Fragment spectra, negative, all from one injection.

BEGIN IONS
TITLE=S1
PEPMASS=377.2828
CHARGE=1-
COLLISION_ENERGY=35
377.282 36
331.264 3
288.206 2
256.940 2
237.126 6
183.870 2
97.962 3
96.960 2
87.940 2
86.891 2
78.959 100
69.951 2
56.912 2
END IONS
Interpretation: C20H42O4P-; most likely C20H43O4P as [M-H]-. No structure assigned. This scan alone may not settle the call. Observed at 674 s.
Annotated peaks: 78.959 = O3P- | 237.126 = C10H22O4P- | 377.282 = precursor
Chance of each structure for C20H43O4P [M-H]-: didecyl hydrogen phosphate, CCCCCCCCCCOP(=O)(O)OCCCCCCCCCC: 0.20 | bis(3,7-dimethyloctyl) hydrogen phosphate, CC(C)CCCC(C)CCOP(=O)(O)OCCC(C)CCCC(C)C: 0.07 | bis(8-methylnonyl) hydrogen phosphate, CC(C)CCCCCCCOP(=O)(O)OCCCCCCCC(C)C: 0.03 | didecan-5-yl hydrogen phosphate, CCCCCC(CCCC)OP(=O)(O)OC(CCCC)CCCCC: 0.03 | other: 0.67

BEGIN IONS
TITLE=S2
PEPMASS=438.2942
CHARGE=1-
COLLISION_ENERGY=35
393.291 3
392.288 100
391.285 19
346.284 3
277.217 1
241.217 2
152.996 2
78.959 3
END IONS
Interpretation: Ion formula C25H41O6-; adduct and structure open. What was isolated is the M+1 isotope of that ion. Observed at 638 s.

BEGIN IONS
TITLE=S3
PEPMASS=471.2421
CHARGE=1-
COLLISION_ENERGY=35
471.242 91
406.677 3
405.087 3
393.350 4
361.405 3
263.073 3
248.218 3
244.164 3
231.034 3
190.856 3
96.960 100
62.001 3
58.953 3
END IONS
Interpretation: Best ion formula, uncertain: C24H39O7S-. Class: Steroids and steroid derivatives. Observed at 620 s.
Annotated peaks: 96.960 = HO4S- | 471.242 = precursor
Chance of each structure for C24H40O7S [M-H]-: Ursodeoxycholic acid 3-sulfate, CC(CCC(=O)O)C1CCC2C3C(O)CC4CC(OS(=O)(=O)O)CCC4(C)C3CCC12C: 0.12 | Chenodeoxycholic acid sulfate, CC(CCC(=O)O)C1CCC2C3C(OS(=O)(=O)O)CC4CC(O)CCC4(C)C3CCC12C: 0.05 | other: 0.83

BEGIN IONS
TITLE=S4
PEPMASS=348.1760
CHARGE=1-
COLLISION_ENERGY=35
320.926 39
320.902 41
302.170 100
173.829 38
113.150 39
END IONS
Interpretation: Best ion formula, uncertain: C16H27O8-. What was isolated is the M+1 isotope of that ion. Observed at 640 s.

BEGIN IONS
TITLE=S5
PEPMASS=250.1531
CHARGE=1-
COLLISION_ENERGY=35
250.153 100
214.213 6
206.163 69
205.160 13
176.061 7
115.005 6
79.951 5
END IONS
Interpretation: Ion formula C15H21O3-; adduct and structure open. What was isolated is the M+1 isotope of that ion. Observed at 663 s.

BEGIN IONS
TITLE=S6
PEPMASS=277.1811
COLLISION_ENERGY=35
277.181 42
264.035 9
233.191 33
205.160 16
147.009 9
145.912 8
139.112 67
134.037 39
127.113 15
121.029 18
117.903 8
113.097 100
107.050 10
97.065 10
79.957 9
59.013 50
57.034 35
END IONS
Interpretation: Tentatively the lipid FA 17:4;O (C17H26O3, [M-H]-). Observed at 606 s.
Annotated peaks: 57.034 = C3H5O- | 59.013 = C2H3O2- | 97.065 = C6H9O- | 107.050 = C7H7O- | 113.097 = C7H13O- | 121.029 = C7H5O2- | 127.113 = C8H15O- | 134.037 = C8H6O2-• | 139.112 = C9H15O- | 205.160 = C14H21O- (C3H4O2 lost) | 233.191 = C16H25O- (CO2 lost) | 277.181 = precursor

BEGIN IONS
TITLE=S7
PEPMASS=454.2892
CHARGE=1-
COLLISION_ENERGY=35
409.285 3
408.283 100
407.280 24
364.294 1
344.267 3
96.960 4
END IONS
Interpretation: Ion formula C25H41O7-; adduct and structure open. What was isolated is the M+1 isotope of that ion. Observed at 610 s.

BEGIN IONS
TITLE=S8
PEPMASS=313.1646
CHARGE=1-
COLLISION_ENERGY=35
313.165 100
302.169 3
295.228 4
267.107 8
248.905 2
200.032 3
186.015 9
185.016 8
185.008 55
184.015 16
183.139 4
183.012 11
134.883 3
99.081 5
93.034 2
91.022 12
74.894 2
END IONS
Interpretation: Best ion formula, uncertain: C17H27O3S-. What was isolated is the M+2 isotope of that ion. Observed at 601 s.

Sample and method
Organism or sample type: Homo sapiens
Acquired on: Thermo Fusion Tribrid Orbitrap
Clinical group: non-IBD control
Treatment: none (non-IBD control)
Material: colon biopsy
This injection: sample source: Biopsy; chromatography: Reversed phase; ACQUITY UPLC CSH C18 (100 x 1 mm, 1.7 um); factor: Control
Dataset: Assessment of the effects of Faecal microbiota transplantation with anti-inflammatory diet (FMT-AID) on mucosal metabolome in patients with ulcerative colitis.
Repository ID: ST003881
